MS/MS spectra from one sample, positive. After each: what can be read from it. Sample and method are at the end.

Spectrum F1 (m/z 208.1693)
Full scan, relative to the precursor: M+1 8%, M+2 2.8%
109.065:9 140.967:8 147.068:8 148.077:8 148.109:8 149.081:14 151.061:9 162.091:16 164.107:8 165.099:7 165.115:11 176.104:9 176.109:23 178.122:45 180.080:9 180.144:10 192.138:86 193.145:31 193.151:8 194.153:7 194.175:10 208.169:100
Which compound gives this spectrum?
Tentative composition C13H22NO+. Estimated probability 0.88. Elutes at 551 s. Collision energy 15.
Peaks: 109.065 = C7H9O+ loss of C6H13N; 164.107 = C10H14NO+ loss of C3H8; 165.115 = C10H15NO+•; 178.122 = C11H16NO+ loss of C2H6; 192.138 = C12H18NO+ loss of CH4; 208.169 = precursor

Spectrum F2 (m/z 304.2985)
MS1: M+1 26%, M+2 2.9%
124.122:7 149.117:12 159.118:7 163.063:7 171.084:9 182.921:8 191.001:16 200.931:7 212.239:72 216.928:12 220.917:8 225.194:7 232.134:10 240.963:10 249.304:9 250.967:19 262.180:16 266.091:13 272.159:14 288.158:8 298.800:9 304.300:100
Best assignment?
[M]+ of C21H38N; a weak lead is Benzododecinium, CCCCCCCCCCCC[N+](C)(C)Cc1ccccc1 or something close to it. Elutes at 565 s. Collision energy 15.

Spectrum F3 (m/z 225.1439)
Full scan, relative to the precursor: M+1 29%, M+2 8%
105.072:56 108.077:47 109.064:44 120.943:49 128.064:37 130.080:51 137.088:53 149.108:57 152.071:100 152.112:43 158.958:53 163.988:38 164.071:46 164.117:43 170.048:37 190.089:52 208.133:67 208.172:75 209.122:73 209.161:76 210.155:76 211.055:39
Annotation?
Small ions: 149.108 C9H13N2+. Elutes at 552 s. Collision energy 15.

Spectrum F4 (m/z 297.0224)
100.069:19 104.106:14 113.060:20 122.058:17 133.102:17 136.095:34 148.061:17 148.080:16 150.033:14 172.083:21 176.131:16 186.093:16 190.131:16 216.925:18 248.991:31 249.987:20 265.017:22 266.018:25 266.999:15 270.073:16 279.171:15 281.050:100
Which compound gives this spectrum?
No confident match or formula. The spectrum may be mixed. Elutes at 561 s. Collision energy 15.

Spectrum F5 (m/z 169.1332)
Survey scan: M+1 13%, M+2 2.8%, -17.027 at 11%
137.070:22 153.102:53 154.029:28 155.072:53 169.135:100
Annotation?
Tentative composition C9H17N2O+. Elutes at 519 s. Collision energy 15.

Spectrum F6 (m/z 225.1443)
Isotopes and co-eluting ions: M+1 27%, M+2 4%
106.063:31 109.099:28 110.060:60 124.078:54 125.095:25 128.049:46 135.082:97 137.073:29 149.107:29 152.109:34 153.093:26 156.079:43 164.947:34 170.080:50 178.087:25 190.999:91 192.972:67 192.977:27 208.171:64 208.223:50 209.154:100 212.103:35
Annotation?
No confident match or formula. Elutes at 517 s. Collision energy 15.

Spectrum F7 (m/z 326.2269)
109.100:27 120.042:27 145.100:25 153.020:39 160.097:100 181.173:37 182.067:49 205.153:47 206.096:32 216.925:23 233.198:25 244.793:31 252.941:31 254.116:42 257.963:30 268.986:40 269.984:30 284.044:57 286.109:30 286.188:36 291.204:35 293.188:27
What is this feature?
No confident match or formula. The spectrum may be mixed. Elutes at 515 s. Collision energy 15.

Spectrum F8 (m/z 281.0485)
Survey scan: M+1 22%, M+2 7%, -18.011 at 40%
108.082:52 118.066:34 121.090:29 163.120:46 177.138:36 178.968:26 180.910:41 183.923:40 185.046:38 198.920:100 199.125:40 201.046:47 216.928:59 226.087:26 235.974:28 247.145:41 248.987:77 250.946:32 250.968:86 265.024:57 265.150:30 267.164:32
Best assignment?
No confident match or formula. Elutes at 560 s. Collision energy 15.

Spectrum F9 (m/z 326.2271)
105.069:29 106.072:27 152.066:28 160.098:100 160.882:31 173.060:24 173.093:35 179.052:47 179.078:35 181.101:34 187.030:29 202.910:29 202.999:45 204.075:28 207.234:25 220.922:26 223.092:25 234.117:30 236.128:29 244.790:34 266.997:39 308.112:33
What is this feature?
No confident match or formula. The spectrum may be mixed. Elutes at 532 s. Collision energy 15.

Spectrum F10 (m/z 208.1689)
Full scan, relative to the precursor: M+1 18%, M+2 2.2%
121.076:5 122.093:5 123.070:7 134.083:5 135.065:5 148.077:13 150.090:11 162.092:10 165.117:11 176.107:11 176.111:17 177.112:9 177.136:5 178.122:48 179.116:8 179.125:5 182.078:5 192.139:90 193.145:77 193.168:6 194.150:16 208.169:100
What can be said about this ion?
Tentative composition C13H22NO+. A better scan would help confirm this. Elutes at 502 s. Collision energy 15.

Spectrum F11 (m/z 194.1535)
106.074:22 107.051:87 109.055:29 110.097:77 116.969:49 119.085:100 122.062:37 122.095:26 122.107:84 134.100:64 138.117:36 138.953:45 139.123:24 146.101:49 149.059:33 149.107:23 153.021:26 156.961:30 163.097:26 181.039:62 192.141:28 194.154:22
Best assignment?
Tentative composition C12H20NO+. Much of the strong signal is not assigned to this ion. The spectrum may be mixed. Elutes at 518 s. Collision energy 15.

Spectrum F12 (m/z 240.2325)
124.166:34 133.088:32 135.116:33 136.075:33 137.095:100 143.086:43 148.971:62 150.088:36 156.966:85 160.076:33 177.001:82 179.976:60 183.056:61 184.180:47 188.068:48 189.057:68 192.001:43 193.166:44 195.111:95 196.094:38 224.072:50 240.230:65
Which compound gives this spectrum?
Unassigned. The spectrum may be mixed. Elutes at 561 s. Collision energy 15.

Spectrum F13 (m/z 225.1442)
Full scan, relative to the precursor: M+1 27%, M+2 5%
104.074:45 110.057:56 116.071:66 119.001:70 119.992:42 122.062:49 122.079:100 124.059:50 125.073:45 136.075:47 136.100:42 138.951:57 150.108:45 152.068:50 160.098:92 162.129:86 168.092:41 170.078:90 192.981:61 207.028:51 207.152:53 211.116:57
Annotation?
Small ions: 162.129 C11H16N+. Elutes at 502 s. Collision energy 15.

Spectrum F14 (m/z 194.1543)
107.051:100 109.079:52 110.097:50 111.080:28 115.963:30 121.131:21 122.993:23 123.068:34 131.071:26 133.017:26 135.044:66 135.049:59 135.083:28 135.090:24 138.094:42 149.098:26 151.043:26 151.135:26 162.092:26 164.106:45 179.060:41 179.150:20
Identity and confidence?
Small ions: 110.097 C7H12N+. The spectrum may be mixed. Elutes at 503 s. Collision energy 15.

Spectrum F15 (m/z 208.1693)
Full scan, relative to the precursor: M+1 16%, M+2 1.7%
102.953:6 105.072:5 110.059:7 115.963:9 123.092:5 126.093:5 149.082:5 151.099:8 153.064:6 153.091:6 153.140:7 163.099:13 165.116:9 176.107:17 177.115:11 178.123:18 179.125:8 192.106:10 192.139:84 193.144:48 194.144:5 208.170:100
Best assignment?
Tentative composition C13H22NO+. A better scan would help confirm this. Estimated probability 0.78. Elutes at 518 s. Collision energy 15.
Candidates for C13H21NO [M+H]+, with the chance of each: 0.11 3,6-ditert-butyl-1H-pyridin-2-one, CC(C)(C)c1ccc(C(C)(C)C)c(=O)[nH]1; 0.89 something else
Peaks: 126.093 = C7H12NO+ loss of C6H10; 165.116 = C10H15NO+•; 178.123 = C11H16NO+ loss of C2H6; 192.139 = C12H18NO+ loss of CH4; 208.170 = precursor

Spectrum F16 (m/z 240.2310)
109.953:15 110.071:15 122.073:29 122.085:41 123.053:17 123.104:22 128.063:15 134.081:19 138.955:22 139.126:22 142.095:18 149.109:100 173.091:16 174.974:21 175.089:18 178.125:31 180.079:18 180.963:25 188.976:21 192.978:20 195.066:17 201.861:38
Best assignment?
No confident match or formula. The spectrum may be mixed. Elutes at 544 s. Collision energy 15.

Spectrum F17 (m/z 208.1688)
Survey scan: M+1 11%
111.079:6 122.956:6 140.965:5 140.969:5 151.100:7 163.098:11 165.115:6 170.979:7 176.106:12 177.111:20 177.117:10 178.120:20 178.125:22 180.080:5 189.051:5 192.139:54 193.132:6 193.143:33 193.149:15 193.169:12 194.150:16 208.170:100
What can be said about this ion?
Tentative composition C13H22NO+. Elutes at 568 s. Collision energy 15.

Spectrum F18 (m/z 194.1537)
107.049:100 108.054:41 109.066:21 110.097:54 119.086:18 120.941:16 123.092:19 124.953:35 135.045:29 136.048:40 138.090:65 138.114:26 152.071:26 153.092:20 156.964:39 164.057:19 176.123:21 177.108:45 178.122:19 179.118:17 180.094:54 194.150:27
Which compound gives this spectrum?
Tentative composition C12H20NO+. Much of the strong signal is not assigned to this ion. The spectrum may be mixed. Elutes at 552 s. Collision energy 15.

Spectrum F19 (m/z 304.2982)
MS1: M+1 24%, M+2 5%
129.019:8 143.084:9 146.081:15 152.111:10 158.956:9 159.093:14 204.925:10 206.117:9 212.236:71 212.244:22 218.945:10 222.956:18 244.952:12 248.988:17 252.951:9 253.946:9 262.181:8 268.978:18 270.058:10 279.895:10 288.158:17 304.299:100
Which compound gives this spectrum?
Tentative composition C21H38N+. Elutes at 532 s. Collision energy 15.

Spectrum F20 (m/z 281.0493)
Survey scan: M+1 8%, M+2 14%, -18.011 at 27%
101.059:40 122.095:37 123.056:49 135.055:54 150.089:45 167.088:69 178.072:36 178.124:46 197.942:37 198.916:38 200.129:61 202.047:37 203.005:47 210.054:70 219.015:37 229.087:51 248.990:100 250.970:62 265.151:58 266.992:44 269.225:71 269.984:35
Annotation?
Unassigned. Elutes at 509 s. Collision energy 15.

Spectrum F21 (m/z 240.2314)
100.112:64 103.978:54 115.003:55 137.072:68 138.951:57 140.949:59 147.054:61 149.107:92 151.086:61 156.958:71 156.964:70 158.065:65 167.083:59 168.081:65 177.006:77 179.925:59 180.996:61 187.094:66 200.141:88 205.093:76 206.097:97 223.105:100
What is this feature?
Tentative composition C15H30NO+. Much of the strong signal is not assigned to this ion. The spectrum may be mixed. Elutes at 526 s. Collision energy 15.

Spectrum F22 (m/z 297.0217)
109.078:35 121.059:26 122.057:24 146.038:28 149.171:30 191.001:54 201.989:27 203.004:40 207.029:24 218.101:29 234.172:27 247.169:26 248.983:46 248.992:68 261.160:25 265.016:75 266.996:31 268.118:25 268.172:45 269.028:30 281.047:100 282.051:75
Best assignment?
Unassigned. The spectrum may be mixed. Elutes at 524 s. Collision energy 15.

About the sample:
Instrument: Waters SYNAPT G2-S
